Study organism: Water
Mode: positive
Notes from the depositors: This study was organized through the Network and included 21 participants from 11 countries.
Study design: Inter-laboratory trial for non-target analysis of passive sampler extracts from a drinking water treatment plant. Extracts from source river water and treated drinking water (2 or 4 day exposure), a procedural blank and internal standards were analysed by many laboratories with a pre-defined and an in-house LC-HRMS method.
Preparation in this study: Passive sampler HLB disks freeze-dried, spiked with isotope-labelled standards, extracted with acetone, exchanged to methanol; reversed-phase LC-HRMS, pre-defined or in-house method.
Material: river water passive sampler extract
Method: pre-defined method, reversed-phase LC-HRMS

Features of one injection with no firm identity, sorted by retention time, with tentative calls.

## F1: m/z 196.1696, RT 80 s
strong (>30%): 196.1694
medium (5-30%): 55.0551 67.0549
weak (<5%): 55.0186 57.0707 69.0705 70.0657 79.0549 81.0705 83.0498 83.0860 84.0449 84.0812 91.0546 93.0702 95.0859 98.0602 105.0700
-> C12H22NO+; most likely C12H21NO as [M+H]+. No structure assigned.
Structure candidates for C12H21NO [M+H]+, most likely first: 17% 5-[(E)-oct-1-enyl]pyrrolidin-2-one, CCCCCCC=CC1CCC(=O)N1; 83% other
Peak assignments: m/z 196.1694 C12H22NO+ (precursor); m/z 105.0700 C8H9+ (C4H13NO lost); m/z 98.0602 C5H8NO+ (C7H14 lost); m/z 95.0859 C7H11+; m/z 93.0702 C7H9+; m/z 91.0546 C7H7+; m/z 84.0812 C5H10N+; m/z 84.0449 C4H6NO+; m/z 83.0860 C6H11+; m/z 83.0498 C5H7O+; m/z 81.0705 C6H9+; m/z 79.0549 C6H7+; m/z 70.0657 C4H8N+; m/z 69.0705 C5H9+; m/z 67.0549 C5H7+; m/z 57.0707 C4H9+; m/z 55.0551 C4H7+; m/z 55.0186 C3H3O+

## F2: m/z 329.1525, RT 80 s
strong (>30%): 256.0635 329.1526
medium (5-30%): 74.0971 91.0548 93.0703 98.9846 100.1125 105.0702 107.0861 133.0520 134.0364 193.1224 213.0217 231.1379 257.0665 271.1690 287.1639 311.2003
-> [M+H]+ of C15H24N2O4S, probably tiapride, CCN(CC)CCNC(=O)c1cc(S(C)(=O)=O)ccc1OC. Class: Benzene and substituted derivatives.
Structure candidates for C15H24N2O4S [M+H]+, most likely first: 87% tiapride, CCN(CC)CCNC(=O)c1cc(S(C)(=O)=O)ccc1OC; 13% other
Peak assignments: m/z 329.1526 C15H25N2O4S+ (precursor); m/z 256.0635 C11H14NO4S+ (C4H11N lost); m/z 231.1379 C15H19O2+ (H6N2O2S lost); m/z 213.0217 C9H9O4S+; m/z 193.1224 C12H17O2+; m/z 133.0520 C8H7NO+•; m/z 107.0861 C8H11+; m/z 105.0702 C8H9+; m/z 100.1125 C6H14N+; m/z 93.0703 C7H9+; m/z 91.0548 C7H7+; m/z 74.0971 C4H12N+

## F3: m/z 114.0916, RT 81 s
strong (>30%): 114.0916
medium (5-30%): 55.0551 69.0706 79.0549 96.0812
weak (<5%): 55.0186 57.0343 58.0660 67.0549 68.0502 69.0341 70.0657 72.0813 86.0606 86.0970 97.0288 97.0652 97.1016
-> Tentatively Caprolactam, OC1=NCCCCC1 (C6H11NO, [M+H]+).
Structure candidates for C6H11NO [M+H]+, most likely first: 54% Caprolactam, OC1=NCCCCC1; 7% Cyclohexanone oxime, ON=C1CCCCC1; 39% other
Peak assignments: m/z 114.0916 C6H12NO+ (precursor); m/z 97.0652 C6H9O+ (NH3 lost); m/z 96.0812 C6H10N+ (H2O lost); m/z 86.0970 C5H12N+ (CO lost); m/z 86.0606 C4H8NO+ (C2H4 lost); m/z 79.0549 C6H7+ (H2O + NH3 lost); m/z 72.0813 C4H10N+ (C2H2O lost); m/z 70.0657 C4H8N+ (C2H4O lost); m/z 69.0706 C5H9+ (CH3NO lost); m/z 69.0341 C4H5O+ (C2H7N lost); m/z 68.0502 C4H6N+ (C2H6O lost); m/z 67.0549 C5H7+ (CH5NO lost); m/z 58.0660 C3H8N+ (C3H4O lost); m/z 57.0343 C3H5O+ (C3H7N lost); m/z 55.0551 C4H7+ (C2H5NO lost); m/z 55.0186 C3H3O+ (C3H9N lost)

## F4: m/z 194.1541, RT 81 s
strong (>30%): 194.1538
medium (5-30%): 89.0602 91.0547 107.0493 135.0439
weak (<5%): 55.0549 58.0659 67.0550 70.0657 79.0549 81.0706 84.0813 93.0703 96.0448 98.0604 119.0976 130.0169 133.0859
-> Ion formula probably C12H20NO+. This spectrum alone may not be enough to confirm it.
Structure candidates for C12H19NO [M+H]+, most likely first: 12% 1-azatricyclo[7.3.1.05,13]tridecan-2-one, O=C1CCC2CCCC3CCCN1C32; 88% other
Peak assignments: m/z 194.1538 C12H20NO+ (precursor); m/z 107.0493 C7H7O+ (C5H13N lost); m/z 98.0604 C5H8NO+ (C7H12 lost); m/z 96.0448 C5H6NO+ (C7H14 lost); m/z 93.0703 C7H9+; m/z 91.0547 C7H7+; m/z 84.0813 C5H10N+; m/z 81.0706 C6H9+; m/z 79.0549 C6H7+; m/z 70.0657 C4H8N+; m/z 67.0550 C5H7+; m/z 58.0659 C3H8N+; m/z 55.0549 C4H7+

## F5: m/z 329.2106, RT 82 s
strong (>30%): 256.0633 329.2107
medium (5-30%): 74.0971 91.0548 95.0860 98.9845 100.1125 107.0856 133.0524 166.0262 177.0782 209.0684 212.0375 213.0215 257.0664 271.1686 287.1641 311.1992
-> Ion formula C21H29O3+; adduct and structure open. This scan alone may not settle the call. Much of the strong signal is not assigned to this ion.

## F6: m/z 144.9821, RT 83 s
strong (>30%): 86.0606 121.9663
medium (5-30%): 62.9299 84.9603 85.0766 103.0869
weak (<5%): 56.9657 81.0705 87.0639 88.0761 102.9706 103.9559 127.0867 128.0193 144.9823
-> Likely iron adduct ion: FeC3H7NO2+. This scan alone may not settle the call.

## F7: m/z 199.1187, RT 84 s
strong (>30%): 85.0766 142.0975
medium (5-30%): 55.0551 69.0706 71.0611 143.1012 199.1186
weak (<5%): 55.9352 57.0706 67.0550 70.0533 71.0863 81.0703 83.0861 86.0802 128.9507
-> Tentatively Mebicar, CN1C(=O)N(C)C2C1N(C)C(=O)N2C (C8H14N4O2, [M+H]+). Class: Azolidines.
Structure candidates for C8H14N4O2 [M+H]+, most likely first: 68% Mebicar, CN1C(=O)N(C)C2C1N(C)C(=O)N2C; 5% CN1C(=O)N(C)C2(C)C1NC(=O)N2C; 3% CN1C(=O)NC2(C)C1N(C)C(=O)N2C (in silico); 24% other
Peak assignments: m/z 199.1186 C8H15N4O2+ (precursor); m/z 142.0975 C6H12N3O+ (C2H3NO lost); m/z 85.0766 C4H9N2+; m/z 71.0611 C3H7N2+; m/z 69.0706 C5H9+; m/z 57.0706 C4H9+; m/z 55.0551 C4H7+

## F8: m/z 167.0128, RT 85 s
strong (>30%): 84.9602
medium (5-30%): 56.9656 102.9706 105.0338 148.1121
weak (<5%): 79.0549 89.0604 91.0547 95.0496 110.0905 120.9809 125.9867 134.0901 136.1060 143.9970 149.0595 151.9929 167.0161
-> Likely inorganic or metal-containing ion.

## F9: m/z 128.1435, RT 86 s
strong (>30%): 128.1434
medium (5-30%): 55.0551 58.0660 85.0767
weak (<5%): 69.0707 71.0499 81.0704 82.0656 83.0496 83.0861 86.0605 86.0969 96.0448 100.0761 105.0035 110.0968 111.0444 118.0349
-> C8H18N+; most likely C8H17N as [M+H]+. No structure assigned.

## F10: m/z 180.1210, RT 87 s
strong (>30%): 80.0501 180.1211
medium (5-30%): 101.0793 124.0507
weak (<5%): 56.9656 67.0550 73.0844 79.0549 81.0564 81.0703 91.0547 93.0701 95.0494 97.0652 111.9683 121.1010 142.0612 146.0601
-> Unknown.

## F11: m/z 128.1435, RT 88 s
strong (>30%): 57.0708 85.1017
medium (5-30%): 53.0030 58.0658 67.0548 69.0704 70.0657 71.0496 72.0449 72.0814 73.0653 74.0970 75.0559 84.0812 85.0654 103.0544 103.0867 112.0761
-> C8H18N+; most likely C8H17N as [M+H]+. No structure assigned.
Peak assignments: m/z 85.1017 C6H13+ (C2H5N lost); m/z 84.0812 C5H10N+ (C3H8 lost); m/z 74.0970 C4H12N+ (C4H6 lost); m/z 72.0814 C4H10N+ (C4H8 lost); m/z 70.0657 C4H8N+ (C4H10 lost); m/z 69.0704 C5H9+ (C3H9N lost); m/z 67.0548 C5H7+ (C3H11N lost); m/z 58.0658 C3H8N+ (C5H10 lost); m/z 57.0708 C4H9+ (C4H9N lost)

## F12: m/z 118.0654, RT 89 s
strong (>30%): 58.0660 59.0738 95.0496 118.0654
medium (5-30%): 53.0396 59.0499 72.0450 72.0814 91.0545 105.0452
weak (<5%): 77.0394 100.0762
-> Ion formula C8H8N+; adduct and structure open.

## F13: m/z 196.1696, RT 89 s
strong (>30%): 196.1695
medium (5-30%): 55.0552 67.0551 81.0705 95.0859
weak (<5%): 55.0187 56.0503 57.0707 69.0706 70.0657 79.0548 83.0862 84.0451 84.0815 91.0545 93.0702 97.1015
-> C12H22NO+; most likely C12H21NO as [M+H]+. No structure assigned.
Structure candidates for C12H21NO [M+H]+, most likely first: 17% 5-[(E)-oct-1-enyl]pyrrolidin-2-one, CCCCCCC=CC1CCC(=O)N1; 83% other
Peak assignments: m/z 196.1695 C12H22NO+ (precursor); m/z 97.1015 C7H13+ (C5H9NO lost); m/z 95.0859 C7H11+; m/z 93.0702 C7H9+; m/z 91.0545 C7H7+; m/z 84.0815 C5H10N+; m/z 84.0451 C4H6NO+; m/z 83.0862 C6H11+; m/z 81.0705 C6H9+; m/z 79.0548 C6H7+; m/z 70.0657 C4H8N+; m/z 69.0706 C5H9+; m/z 67.0551 C5H7+; m/z 57.0707 C4H9+; m/z 56.0503 C3H6N+; m/z 55.0552 C4H7+; m/z 55.0187 C3H3O+

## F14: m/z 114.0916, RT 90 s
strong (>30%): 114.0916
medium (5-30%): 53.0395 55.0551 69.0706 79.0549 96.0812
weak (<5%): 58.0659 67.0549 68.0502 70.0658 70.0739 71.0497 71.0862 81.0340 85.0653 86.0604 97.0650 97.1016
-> [M+H]+ of C6H11NO, probably Caprolactam, OC1=NCCCCC1.
Structure candidates for C6H11NO [M+H]+, most likely first: 74% Caprolactam, OC1=NCCCCC1; 26% other
Peak assignments: m/z 114.0916 C6H12NO+ (precursor); m/z 97.0650 C6H9O+ (NH3 lost); m/z 96.0812 C6H10N+ (H2O lost); m/z 86.0604 C4H8NO+ (C2H4 lost); m/z 85.0653 C5H9O+ (CH3N lost); m/z 79.0549 C6H7+ (H2O + NH3 lost); m/z 71.0862 C5H11+ (HNCO lost); m/z 71.0497 C4H7O+ (C2H5N lost); m/z 70.0658 C4H8N+ (C2H4O lost); m/z 69.0706 C5H9+ (CH3NO lost); m/z 68.0502 C4H6N+ (C2H6O lost); m/z 67.0549 C5H7+ (CH5NO lost); m/z 58.0659 C3H8N+ (C3H4O lost); m/z 55.0551 C4H7+ (C2H5NO lost); m/z 53.0395 C4H5+ (C2H7NO lost)

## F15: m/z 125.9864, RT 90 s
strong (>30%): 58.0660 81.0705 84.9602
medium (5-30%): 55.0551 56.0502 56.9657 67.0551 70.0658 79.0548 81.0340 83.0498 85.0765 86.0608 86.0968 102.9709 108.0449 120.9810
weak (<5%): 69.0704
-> No confident match or formula.

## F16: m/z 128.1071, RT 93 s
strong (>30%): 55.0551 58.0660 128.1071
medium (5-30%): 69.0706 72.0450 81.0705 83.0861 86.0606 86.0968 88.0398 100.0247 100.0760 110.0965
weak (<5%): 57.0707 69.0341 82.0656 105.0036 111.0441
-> C7H14NO+; most likely C7H13NO as [M+H]+. No structure assigned.
Peak assignments: m/z 128.1071 C7H14NO+ (precursor); m/z 110.0965 C7H12N+ (H2O lost); m/z 100.0760 C5H10NO+ (C2H4 lost); m/z 86.0968 C5H12N+ (C2H2O lost); m/z 86.0606 C4H8NO+ (C3H6 lost); m/z 83.0861 C6H11+ (CH3NO lost); m/z 82.0656 C5H8N+ (C2H6O lost); m/z 81.0705 C6H9+ (CH5NO lost); m/z 72.0450 C3H6NO+ (C4H8 lost); m/z 69.0706 C5H9+ (C2H5NO lost); m/z 69.0341 C4H5O+ (C3H9N lost); m/z 58.0660 C3H8N+ (C4H6O lost); m/z 57.0707 C4H9+ (C3H5NO lost); m/z 55.0551 C4H7+ (C3H7NO lost)

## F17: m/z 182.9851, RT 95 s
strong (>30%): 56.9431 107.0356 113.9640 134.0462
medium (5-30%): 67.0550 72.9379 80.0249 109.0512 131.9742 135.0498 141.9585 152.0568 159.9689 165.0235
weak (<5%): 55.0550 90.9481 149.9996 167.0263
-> Not annotated.

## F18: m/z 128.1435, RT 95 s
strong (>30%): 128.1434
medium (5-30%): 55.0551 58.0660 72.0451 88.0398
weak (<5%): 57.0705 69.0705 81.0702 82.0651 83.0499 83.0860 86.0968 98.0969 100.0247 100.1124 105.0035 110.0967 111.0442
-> Ion formula probably C8H18N+.

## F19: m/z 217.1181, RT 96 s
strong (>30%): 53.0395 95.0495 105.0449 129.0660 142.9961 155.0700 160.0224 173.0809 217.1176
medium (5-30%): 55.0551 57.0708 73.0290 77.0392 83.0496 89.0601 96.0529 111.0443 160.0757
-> Fragments with one fitting formula: 129.0660 C5H9N2O2+, 111.0443 C6H7O2+, 95.0495 C6H7O+, 89.0601 C4H9O2+, 83.0496 C5H7O+, 73.0290 C3H5O2+. Often a marker: 89.0601 (polyethylene glycol unit); isomers are possible.

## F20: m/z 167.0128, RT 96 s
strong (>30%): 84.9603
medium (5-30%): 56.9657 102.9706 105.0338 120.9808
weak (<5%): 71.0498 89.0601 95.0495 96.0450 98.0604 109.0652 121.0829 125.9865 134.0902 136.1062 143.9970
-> Likely inorganic or metal-containing ion.

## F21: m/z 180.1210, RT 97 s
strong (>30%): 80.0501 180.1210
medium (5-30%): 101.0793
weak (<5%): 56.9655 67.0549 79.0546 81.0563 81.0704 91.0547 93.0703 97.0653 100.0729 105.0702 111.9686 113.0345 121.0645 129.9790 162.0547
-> Not annotated.

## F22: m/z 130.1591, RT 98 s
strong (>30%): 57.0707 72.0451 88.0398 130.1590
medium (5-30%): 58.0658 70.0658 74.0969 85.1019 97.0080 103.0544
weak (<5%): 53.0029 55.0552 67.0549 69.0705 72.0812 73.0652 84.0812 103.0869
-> Ion formula probably C8H20N+. This scan alone may not settle the call.

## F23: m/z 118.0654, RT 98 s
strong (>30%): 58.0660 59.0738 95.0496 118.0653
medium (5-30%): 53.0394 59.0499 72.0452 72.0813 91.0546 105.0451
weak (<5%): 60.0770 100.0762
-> Ion formula C8H8N+; adduct and structure open.

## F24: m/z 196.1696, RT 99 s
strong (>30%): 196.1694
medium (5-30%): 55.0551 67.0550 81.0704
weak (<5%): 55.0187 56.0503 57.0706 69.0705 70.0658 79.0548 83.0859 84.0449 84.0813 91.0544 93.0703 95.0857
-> C12H22NO+; most likely C12H21NO as [M+H]+. No structure assigned.
Structure candidates for C12H21NO [M+H]+, most likely first: 17% 5-[(E)-oct-1-enyl]pyrrolidin-2-one, CCCCCCC=CC1CCC(=O)N1; 83% other
Peak assignments: m/z 196.1694 C12H22NO+ (precursor); m/z 95.0857 C7H11+; m/z 93.0703 C7H9+; m/z 91.0544 C7H7+; m/z 84.0813 C5H10N+; m/z 84.0449 C4H6NO+; m/z 83.0859 C6H11+; m/z 81.0704 C6H9+; m/z 79.0548 C6H7+; m/z 70.0658 C4H8N+; m/z 69.0705 C5H9+; m/z 67.0550 C5H7+; m/z 57.0706 C4H9+; m/z 56.0503 C3H6N+; m/z 55.0551 C4H7+; m/z 55.0187 C3H3O+

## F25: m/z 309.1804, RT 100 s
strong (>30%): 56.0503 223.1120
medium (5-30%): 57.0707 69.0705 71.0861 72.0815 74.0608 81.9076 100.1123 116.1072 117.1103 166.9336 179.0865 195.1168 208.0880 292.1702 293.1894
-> C16H25N2O4+; most likely C16H24N2O4 as [M+H]+. No structure assigned. This scan alone may not settle the call.
Structure candidates for C16H24N2O4 [M+H]+, most likely first: 20% Diacetolol, CC(=O)Nc1ccc(OCC(O)CNC(C)C)c(C(C)=O)c1; 80% other
Peak assignments: m/z 208.0880 C15H12O+•; m/z 195.1168 C15H15+; m/z 179.0865 C14H11+; m/z 116.1072 C6H14NO+; m/z 100.1123 C6H14N+; m/z 74.0608 C3H8NO+; m/z 72.0815 C4H10N+; m/z 71.0861 C5H11+; m/z 69.0705 C5H9+; m/z 57.0707 C4H9+; m/z 56.0503 C3H6N+
